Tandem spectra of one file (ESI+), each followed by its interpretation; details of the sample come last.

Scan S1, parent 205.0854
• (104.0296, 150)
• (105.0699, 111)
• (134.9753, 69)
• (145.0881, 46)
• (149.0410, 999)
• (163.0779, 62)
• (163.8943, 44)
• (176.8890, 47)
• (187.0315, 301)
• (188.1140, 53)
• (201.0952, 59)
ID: Likely siloxane background ion. This scan alone may not settle the call. Retention time: 8.5 min.

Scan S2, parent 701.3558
• (189.0311, 181) C7H10O4P+
• (241.0626, 250) C11H14O4P+
• (245.0936, 436) C11H18O4P+
• (401.2085, 999) C20H34O6P+
ID: Best ion formula, uncertain: C35H59O10P2+. Retention time: 8.5 min.

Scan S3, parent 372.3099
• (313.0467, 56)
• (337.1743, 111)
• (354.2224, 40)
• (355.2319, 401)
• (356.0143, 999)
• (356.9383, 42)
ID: Best ion formula, uncertain: C21H42NO4+. Some main peaks are unassigned, so the spectrum may be mixed. Retention time: 8.6 min.

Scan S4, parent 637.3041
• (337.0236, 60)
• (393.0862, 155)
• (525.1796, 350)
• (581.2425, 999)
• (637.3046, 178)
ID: Mass differences fit C4H8 to 581.2425. Tentative formulas, best first: C29H49O15+ 0.76. If right, neutral C29H48O15, [M+H]+. Under C29H49O15+: fragment formulas: 581.2425 C25H41O15+, 525.1796 C21H33O15+, 393.0862 C11H21O15+, 337.0236 C7H13O15+. Retention time: 8.6 min.

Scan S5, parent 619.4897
• (337.2351, 43) C18H34NaO4+
• (339.2505, 646) C18H36NaO4+
• (619.4899, 999) C36H68NaO6+ (precursor)
ID: Best ion formula, uncertain: C36H68NaO6+. This scan alone may not settle the call. Retention time: 8.7 min.

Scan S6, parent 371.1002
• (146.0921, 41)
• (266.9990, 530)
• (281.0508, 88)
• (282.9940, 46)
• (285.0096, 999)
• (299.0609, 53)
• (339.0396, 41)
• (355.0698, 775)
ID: Likely siloxane background ion. This scan alone may not settle the call. Retention time: 8.7 min.

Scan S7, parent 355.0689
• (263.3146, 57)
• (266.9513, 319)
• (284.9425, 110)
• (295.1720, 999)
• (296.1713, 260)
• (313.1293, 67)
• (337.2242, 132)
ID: Likely siloxane background ion. This scan alone may not settle the call. Retention time: 8.7 min.

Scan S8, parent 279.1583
• (149.0232, 999) C8H5O3+
ID: [M+H]+ of C16H22O4; a weak lead is Dibutyl phthalate, CCCCOC(=O)c1ccccc1C(=O)OCCCC or something close to it. Retention time: 8.8 min.
Possible structures for C16H22O4 [M+H]+ (probability): 52% Dibutyl phthalate, CCCCOC(=O)c1ccccc1C(=O)OCCCC | 7% Diisobutyl phthalate, CC(C)COC(=O)c1ccccc1C(=O)OCC(C)C | 5% MEHP, CCCCC(CC)COC(=O)c1ccccc1C(=O)O | 36% none of these

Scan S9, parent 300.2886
• (95.0853, 110) C7H11+
• (97.1009, 43) C7H13+
• (109.1010, 94) C8H13+
• (123.1165, 47) C9H15+
• (239.2366, 112) C16H31O+
• (282.2791, 257) C18H36NO+
• (283.2629, 867) C18H35O2+
• (300.2892, 999) C18H38NO2+ (precursor)
ID: Likely Palmitoylethanolamide, CCCCCCCCCCCCCCCC(=O)NCCO or a close isomer (C18H37NO2, [M+H]+). Retention time: 8.8 min.
Possible structures for C18H37NO2 [M+H]+ (probability): 75% Palmitoylethanolamide, CCCCCCCCCCCCCCCC(=O)NCCO | 4% 2-aminoethyl hexadecanoate, CCCCCCCCCCCCCCCC(=O)OCCN | 21% none of these

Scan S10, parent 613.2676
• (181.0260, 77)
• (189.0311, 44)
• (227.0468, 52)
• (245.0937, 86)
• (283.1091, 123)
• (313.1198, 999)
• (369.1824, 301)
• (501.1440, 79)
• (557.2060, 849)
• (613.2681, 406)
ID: Mass differences fit C4H8 to 557.2060. Tentative formulas, best first: C30H47O9P2+ 0.26. Retention time: 8.9 min.

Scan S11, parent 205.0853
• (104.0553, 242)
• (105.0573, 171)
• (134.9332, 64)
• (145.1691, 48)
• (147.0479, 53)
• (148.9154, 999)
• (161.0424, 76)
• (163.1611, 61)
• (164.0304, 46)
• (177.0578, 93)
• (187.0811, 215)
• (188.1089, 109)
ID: Best ion formula, uncertain: C12H13O3+. This scan alone may not settle the call. Some main peaks are unassigned, so the spectrum may be mixed. Retention time: 8.9 min.

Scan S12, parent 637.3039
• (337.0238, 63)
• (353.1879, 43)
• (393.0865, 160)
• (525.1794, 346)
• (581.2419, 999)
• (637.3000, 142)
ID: Mass differences fit C4H8 to 581.2419. Tentative formulas, best first: C33H51O8P2+ 0.30. Retention time: 9.0 min.

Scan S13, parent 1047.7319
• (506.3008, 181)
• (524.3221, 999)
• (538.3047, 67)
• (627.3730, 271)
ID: Best ion formula, uncertain: C52H109N2O14P2+. This scan alone may not settle the call. Some main peaks are unassigned, so the spectrum may be mixed. Retention time: 9.1 min.

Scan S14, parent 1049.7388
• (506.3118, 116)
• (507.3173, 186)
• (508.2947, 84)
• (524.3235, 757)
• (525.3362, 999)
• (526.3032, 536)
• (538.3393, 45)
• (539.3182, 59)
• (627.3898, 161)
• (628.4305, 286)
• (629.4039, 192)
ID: Best ion formula, uncertain: C52H109N2O14P2+. The selected precursor is its M+2 isotope peak. Retention time: 9.1 min.

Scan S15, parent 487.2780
• (146.9160, 275)
• (341.3044, 342) C21H41O3+
• (363.3819, 59)
• (443.2535, 110)
• (469.3637, 29)
• (487.2772, 999) C23H45NaO7P+ (precursor)
ID: Ion C23H45NaO7P+, likely [M+Na]+ of C23H45O7P; structure open. This scan alone may not settle the call. Retention time: 9.1 min.
Possible structures for C23H45O7P [M+Na]+ (probability): 15% CCCCCCCCCCCCCCCCCC(=O)OCC(O)COP1(=O)OCCO1 (in silico) | 85% none of these

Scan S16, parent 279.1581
• (149.0231, 999) C8H5O3+
ID: [M+H]+ of C16H22O4; a weak lead is Dibutyl phthalate, CCCCOC(=O)c1ccccc1C(=O)OCCCC or something close to it. Retention time: 9.1 min.
Possible structures for C16H22O4 [M+H]+ (probability): 51% Dibutyl phthalate, CCCCOC(=O)c1ccccc1C(=O)OCCCC | 7% Diisobutyl phthalate, CC(C)COC(=O)c1ccccc1C(=O)OCC(C)C | 5% MEHP, CCCCC(CC)COC(=O)c1ccccc1C(=O)O | 37% none of these

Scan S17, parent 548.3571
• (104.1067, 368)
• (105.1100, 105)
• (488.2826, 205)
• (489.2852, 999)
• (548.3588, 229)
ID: Best ion formula, uncertain: C26H54NNaO7P+. The selected precursor is its M+2 isotope peak. Retention time: 9.2 min.

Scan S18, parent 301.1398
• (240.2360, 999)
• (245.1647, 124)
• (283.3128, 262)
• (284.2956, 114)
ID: The ion is C16H22NaO4+. This ion alone may not settle the call. Retention time: 9.2 min.

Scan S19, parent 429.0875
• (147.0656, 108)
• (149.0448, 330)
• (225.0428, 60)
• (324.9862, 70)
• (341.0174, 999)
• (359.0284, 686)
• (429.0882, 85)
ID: Likely siloxane background ion. Retention time: 9.3 min.

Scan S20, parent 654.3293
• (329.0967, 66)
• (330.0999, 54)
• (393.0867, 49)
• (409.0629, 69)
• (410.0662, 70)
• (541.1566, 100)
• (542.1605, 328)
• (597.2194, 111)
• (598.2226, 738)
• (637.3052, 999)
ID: Best ion formula, uncertain: C33H54NO8P2+. The call may need more than this one scan. Retention time: 9.6 min.

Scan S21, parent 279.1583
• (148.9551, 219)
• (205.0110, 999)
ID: The ion is C16H23O4+. This scan alone may not settle the call. Some main peaks are unassigned, so the spectrum may be mixed. Retention time: 9.7 min.

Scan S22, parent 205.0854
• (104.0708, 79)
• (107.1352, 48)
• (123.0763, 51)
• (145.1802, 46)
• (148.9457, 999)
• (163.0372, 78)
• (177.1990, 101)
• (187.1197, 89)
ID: Best ion formula, uncertain: C12H13O3+. This scan alone may not settle the call. Some main peaks are unassigned, so the spectrum may be mixed. Retention time: 9.7 min.

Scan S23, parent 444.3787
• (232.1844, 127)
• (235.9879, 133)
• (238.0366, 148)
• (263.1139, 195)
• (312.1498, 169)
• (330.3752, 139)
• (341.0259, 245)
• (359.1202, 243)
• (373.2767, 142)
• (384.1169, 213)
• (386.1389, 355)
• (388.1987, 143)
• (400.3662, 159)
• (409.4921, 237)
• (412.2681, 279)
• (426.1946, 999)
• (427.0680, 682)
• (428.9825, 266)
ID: Likely siloxane background ion. This scan alone may not settle the call. Retention time: 9.7 min.

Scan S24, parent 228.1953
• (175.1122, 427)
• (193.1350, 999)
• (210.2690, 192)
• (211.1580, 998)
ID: Best ion formula, uncertain: C13H26NO2+. Some main peaks are unassigned, so the spectrum may be mixed. Retention time: 9.7 min.

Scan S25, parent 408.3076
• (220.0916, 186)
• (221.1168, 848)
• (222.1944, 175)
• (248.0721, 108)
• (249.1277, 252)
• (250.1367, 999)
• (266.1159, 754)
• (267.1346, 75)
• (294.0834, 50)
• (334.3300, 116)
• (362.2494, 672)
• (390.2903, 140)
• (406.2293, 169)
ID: Best ion formula, uncertain: C22H43NNaO4+. This ion alone may not settle the call. Some main peaks are unassigned, so the spectrum may be mixed. Retention time: 9.7 min.

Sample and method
Mass spectrometer: LTQ Velos ETD
Method: LC-MS/MS lipidomics positive mode
Run type: pooled QC
Title: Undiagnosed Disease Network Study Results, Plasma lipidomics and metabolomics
